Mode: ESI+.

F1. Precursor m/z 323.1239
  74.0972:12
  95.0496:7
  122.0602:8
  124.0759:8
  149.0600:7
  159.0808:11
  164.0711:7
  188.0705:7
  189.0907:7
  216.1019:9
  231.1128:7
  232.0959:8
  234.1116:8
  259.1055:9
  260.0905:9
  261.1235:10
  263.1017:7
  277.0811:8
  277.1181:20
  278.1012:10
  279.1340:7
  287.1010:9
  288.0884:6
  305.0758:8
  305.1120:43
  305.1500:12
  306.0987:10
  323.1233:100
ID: Peaks explained: 159.0808 C11H11O+, 74.0972 C4H12N+. Likely formula C15H18N2O6 ([M+H]+, ion C15H19N2O6+). tR 91 s.

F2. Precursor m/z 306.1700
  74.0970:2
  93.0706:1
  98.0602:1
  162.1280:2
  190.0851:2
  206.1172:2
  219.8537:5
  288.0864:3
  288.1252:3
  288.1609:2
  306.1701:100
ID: Main product ions: 288.1609 C17H22NO3+, 162.1280 C11H16N+, 98.0602 C5H8NO+, 74.0970 C4H12N+. Ion formula probably C17H24NO4+. tR 92 s.

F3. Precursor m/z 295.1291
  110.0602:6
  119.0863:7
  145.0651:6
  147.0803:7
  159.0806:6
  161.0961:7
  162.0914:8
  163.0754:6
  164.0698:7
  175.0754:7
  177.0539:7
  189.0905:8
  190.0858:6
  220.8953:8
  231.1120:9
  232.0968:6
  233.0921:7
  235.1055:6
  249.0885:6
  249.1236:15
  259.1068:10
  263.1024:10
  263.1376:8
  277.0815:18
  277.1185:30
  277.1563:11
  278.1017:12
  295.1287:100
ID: Peaks explained: 277.1185 C14H17N2O4+, 249.1236 C13H17N2O3+, 175.0754 C11H11O2+, 162.0914 C10H12NO+, 161.0961 C11H13O+, 147.0803 C10H11O+. Likely formula C14H18N2O5 ([M+H]+, ion C14H19N2O5+). tR 92 s.

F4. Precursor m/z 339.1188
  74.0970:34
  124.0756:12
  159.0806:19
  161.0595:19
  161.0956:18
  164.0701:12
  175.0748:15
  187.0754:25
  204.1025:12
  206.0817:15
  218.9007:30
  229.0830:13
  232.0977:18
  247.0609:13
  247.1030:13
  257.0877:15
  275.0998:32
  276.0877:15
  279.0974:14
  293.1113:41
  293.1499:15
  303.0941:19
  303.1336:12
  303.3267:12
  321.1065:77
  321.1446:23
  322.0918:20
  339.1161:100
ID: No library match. No confident formula. Fragments with one fitting formula: 159.0806 C11H11O+, 124.0756 C7H10NO+, 74.0970 C4H12N+. tR 93 s.

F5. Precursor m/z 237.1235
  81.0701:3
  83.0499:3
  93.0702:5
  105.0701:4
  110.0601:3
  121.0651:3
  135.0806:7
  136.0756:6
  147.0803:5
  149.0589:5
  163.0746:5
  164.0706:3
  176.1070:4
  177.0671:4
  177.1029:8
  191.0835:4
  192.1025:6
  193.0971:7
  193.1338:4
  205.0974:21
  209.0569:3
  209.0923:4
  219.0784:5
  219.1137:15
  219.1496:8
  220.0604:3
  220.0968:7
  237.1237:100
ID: Fragments: 220.0968 C12H14NO3+, 219.1137 C12H15N2O2+, 205.0974 C11H13N2O2+, 193.0971 C10H13N2O2+, 177.1029 C10H13N2O+, 135.0806 C9H11O+. Likely formula C12H16N2O3 ([M+H]+, ion C12H17N2O3+). tR 95 s.
Ranked candidates for C12H16N2O3 [M+H]+: Cyclobarbital, CCC1(C2=CCCCC2)C(=O)NC(=O)NC1=O 44%; Hexobarbital, CN1C(=O)NC(=O)C(C)(C2=CCCCC2)C1=O 32%; C=CCC1(CC=C)C(=O)N(C)C(=O)N(C)C1=O 4%; CCC1(C2=CCCC2)C(=O)NC(=O)N(C)C1=O 3%; something else 17%

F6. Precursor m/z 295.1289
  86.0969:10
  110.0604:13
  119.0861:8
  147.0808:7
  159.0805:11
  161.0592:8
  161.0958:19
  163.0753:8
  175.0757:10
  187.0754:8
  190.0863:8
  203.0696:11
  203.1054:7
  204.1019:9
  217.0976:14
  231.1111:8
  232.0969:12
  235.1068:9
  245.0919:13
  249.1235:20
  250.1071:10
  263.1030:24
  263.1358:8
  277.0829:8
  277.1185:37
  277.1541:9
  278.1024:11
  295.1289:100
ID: Fragments: 277.1185 C14H17N2O4+, 263.1030 C13H15N2O4+, 249.1235 C13H17N2O3+. Likely formula C14H18N2O5 ([M+H]+, ion C14H19N2O5+). tR 97 s.
Ranked candidates for C14H18N2O5 [M+H]+: Aspartame, COC(=O)C(Cc1ccccc1)NC(=O)C(N)CC(=O)O 6%; NC(=O)CCC(NC(Cc1ccccc1)C(=O)O)C(=O)O 4%; something else 90%

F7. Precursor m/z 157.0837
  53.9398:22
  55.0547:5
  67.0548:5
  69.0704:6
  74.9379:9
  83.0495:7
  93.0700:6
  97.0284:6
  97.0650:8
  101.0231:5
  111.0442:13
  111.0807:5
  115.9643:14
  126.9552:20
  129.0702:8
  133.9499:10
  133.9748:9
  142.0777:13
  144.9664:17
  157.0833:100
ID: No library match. No confident formula. Fragments with one fitting formula: 111.0442 C6H7O2+, 97.0284 C5H5O2+, 83.0495 C5H7O+. tR 100 s.

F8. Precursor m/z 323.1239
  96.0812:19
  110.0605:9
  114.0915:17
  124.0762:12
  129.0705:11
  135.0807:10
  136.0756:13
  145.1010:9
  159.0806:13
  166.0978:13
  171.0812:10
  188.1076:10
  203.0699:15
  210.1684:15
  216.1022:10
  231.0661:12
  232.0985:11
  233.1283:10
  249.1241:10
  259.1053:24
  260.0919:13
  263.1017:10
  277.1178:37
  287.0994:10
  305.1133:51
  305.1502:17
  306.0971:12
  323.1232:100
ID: Main product ions: 305.1133 C15H17N2O5+, 260.0919 C14H14NO4+, 114.0915 C6H12NO+, 96.0812 C6H10N+. Ion formula probably C15H19N2O6+. tR 101 s.

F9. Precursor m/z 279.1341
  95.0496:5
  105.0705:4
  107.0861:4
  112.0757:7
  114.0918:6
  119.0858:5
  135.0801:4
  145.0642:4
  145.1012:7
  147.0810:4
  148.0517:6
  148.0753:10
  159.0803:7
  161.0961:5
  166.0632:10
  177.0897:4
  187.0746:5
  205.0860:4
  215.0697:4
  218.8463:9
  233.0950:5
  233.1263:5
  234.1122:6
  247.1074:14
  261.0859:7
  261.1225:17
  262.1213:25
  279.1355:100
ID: Ion formula probably C14H19N2O4+. This scan alone may not settle the call. tR 102 s.

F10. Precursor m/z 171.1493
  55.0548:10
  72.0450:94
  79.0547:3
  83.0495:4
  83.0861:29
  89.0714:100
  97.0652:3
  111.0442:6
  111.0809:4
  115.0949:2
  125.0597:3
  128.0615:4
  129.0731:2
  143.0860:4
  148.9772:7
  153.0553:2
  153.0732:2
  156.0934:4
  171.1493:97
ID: Main product ions: 89.0714 C3H9N2O+, 83.0861 C6H11+, 72.0450 C3H6NO+, 55.0548 C4H7+. Likely formula C9H18N2O ([M+H]+, ion C9H19N2O+). tR 106 s.
Ranked candidates for C9H18N2O [M+H]+: 3-Cyclohexyl-1,1-dimethylurea, CN(C)C(=O)NC1CCCCC1 14%; something else 86%

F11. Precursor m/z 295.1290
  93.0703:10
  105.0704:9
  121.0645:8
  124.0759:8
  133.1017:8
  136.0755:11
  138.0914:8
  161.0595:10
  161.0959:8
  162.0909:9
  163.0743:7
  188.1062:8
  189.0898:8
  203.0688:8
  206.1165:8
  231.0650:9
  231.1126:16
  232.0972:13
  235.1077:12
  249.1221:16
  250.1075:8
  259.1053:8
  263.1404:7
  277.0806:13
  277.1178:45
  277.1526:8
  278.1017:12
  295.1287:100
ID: Main product ions: 235.1077 C12H15N2O3+, 232.0972 C13H14NO3+, 136.0755 C8H10NO+. Likely formula C14H18N2O5 ([M+H]+, ion C14H19N2O5+). tR 108 s.

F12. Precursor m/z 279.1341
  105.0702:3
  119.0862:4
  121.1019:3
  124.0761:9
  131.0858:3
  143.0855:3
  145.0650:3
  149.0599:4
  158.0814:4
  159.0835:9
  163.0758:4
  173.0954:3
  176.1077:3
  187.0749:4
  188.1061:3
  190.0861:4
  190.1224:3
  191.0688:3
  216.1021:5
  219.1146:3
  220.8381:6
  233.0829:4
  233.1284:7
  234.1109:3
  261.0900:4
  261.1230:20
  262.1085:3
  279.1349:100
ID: Fragments: 233.1284 C13H17N2O2+, 124.0761 C7H10NO+. Ion formula probably C14H19N2O4+. tR 109 s.

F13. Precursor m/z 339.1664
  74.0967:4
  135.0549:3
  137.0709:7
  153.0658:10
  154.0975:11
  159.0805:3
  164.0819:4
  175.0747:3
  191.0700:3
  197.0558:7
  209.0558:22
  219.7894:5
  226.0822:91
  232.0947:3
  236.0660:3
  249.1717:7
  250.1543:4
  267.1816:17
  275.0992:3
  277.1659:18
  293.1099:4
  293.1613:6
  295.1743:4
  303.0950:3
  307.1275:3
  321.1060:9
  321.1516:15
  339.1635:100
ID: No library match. No confident formula. Fragments with one fitting formula: 154.0975 C7H12N3O+, 137.0709 C7H9N2O+. tR 111 s.

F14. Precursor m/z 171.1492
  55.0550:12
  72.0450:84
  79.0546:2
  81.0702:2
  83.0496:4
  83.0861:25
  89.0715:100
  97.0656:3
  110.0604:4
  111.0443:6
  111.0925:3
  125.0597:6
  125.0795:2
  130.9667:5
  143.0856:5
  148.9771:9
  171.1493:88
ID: Main product ions: 89.0715 C3H9N2O+, 83.0861 C6H11+, 72.0450 C3H6NO+. Likely formula C9H18N2O ([M+H]+, ion C9H19N2O+). tR 111 s.
Ranked candidates for C9H18N2O [M+H]+: 3-Cyclohexyl-1,1-dimethylurea, CN(C)C(=O)NC1CCCCC1 14%; something else 86%

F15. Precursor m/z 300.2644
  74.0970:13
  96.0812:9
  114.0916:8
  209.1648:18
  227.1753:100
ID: Fragments: 227.1753 C12H23N2O2+, 74.0970 C4H12N+. Ion formula probably C16H34N3O2+. tR 113 s.

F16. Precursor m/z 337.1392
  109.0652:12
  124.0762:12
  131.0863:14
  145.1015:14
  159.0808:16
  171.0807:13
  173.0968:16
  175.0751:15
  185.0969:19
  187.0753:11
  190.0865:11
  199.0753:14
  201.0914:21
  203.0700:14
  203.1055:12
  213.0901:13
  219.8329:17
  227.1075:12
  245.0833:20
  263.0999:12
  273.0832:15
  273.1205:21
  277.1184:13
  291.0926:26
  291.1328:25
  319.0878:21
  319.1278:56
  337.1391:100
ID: Likely formula C16H20N2O6 ([M+H]+, ion C16H21N2O6+). This scan alone may not settle the call. tR 115 s.

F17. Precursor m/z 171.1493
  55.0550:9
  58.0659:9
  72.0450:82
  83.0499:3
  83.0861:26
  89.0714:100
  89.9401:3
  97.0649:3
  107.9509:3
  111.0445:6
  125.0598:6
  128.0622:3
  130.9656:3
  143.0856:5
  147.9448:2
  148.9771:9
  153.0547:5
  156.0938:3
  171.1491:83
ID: Peaks explained: 89.0714 C3H9N2O+, 83.0861 C6H11+, 72.0450 C3H6NO+, 58.0659 C3H8N+, 55.0550 C4H7+. Likely formula C9H18N2O ([M+H]+, ion C9H19N2O+). tR 117 s.
Ranked candidates for C9H18N2O [M+H]+: 3-Cyclohexyl-1,1-dimethylurea, CN(C)C(=O)NC1CCCCC1 14%; something else 86%

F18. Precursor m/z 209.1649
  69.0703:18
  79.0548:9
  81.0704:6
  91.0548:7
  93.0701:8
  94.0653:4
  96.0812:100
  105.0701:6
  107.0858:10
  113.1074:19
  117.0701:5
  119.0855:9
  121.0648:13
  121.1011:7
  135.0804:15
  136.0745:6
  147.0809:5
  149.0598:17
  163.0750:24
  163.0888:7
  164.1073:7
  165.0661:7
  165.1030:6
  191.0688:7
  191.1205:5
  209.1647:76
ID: The ion is C12H21N2O+. This scan alone may not settle the call. tR 117 s.

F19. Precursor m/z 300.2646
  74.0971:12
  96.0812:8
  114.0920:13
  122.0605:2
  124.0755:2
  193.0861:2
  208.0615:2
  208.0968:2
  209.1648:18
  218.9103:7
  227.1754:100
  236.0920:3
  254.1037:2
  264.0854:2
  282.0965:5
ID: Assigned ions: 227.1754 C12H23N2O2+, 114.0920 C6H12NO+, 74.0971 C4H12N+. Ion formula probably C16H34N3O2+. tR 118 s.

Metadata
Source given for the study: environmental samples
Acquired on: Q Exactive HF
Preparation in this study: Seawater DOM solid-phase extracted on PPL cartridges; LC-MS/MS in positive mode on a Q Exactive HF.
Sample metadata: extract: PPL solid-phase extraction; method: LC-MS/MS positive mode, Q Exactive HF; material: seawater dissolved organic matter; setting: incubation experiment E3
Project: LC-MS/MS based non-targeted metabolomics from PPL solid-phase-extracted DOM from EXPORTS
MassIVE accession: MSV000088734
